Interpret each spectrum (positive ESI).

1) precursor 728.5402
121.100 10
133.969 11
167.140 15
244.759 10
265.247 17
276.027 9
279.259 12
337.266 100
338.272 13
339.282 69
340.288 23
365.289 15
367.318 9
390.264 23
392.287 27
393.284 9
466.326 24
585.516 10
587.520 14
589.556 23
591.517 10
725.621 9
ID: Neutral losses: C2H8NO4P to 587.520. Formula: undetermined. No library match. Eluted at 13.3 min.

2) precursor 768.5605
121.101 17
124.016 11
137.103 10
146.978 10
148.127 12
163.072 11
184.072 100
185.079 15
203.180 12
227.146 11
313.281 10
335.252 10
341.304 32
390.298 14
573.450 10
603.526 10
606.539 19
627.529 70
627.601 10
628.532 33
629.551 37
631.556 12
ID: Low-mass fragments fit 121.101 C9H13+. Formula: undetermined. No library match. Eluted at 13.2 min.

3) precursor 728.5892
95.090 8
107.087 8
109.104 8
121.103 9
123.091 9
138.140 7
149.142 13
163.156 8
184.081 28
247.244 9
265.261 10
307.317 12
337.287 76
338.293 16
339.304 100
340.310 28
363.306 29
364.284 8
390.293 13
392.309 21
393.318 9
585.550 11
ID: Low-mass fragments fit 163.156 C6H19N4O+, 123.091 C7H11N2+. Formula: undetermined. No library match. Eluted at 13.1 min.

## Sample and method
Organism or sample type: Homo sapiens
MS platform: maXis
Study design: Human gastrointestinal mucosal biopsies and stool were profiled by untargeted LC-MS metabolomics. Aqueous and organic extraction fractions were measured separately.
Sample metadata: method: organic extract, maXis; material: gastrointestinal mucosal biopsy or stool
Title: Human dataset
MassIVE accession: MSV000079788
